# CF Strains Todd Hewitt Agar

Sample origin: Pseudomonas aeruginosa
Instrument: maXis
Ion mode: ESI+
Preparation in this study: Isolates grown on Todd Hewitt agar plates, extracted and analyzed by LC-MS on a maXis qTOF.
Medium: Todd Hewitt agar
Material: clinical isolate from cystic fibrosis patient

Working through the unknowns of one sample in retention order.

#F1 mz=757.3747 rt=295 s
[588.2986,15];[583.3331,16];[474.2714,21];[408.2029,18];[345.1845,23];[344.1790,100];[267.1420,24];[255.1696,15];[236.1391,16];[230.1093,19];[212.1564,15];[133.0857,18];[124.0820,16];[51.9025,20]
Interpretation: No annotation.

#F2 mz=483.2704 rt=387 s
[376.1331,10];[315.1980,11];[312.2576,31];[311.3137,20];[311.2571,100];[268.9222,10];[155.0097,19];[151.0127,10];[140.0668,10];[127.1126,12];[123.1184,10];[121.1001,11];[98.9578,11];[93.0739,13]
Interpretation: By mass alone: 127.1126 C8H15O+.

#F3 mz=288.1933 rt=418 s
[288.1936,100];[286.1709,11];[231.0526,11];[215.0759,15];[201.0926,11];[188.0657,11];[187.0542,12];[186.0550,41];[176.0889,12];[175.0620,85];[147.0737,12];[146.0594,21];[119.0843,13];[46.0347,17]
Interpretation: Ion formula probably C18H26NO2+. This scan alone may not settle the call.

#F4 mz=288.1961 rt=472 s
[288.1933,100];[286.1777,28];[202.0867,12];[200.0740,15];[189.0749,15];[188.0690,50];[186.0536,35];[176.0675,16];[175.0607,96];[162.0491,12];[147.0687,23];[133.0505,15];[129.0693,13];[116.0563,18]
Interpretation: Composition C18H26NO2+; not identified further.

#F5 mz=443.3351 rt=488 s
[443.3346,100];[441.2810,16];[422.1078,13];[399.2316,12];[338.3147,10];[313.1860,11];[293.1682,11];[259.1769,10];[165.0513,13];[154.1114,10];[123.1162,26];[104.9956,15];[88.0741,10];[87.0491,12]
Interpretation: By mass alone: 123.1162 C9H15+, 88.0741 C4H10NO+.

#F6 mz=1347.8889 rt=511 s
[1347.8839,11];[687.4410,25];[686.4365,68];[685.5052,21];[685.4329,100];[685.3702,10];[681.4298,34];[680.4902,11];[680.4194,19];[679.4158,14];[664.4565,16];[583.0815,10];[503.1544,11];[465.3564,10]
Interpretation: Ion formula probably C84H126NaO8P2+. This ion alone may not settle the call. Some main peaks are unassigned, so the spectrum may be mixed.

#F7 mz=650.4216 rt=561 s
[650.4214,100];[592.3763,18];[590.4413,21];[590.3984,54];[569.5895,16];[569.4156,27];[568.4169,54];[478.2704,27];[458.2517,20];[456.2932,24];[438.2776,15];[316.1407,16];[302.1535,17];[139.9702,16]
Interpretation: Mass differences fit C2H4O2 to 590.3984.

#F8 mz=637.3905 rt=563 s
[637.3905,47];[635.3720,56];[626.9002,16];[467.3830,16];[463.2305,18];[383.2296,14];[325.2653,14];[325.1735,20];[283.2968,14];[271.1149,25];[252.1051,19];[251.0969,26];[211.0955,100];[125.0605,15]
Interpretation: By mass alone: 125.0605 C7H9O2+.
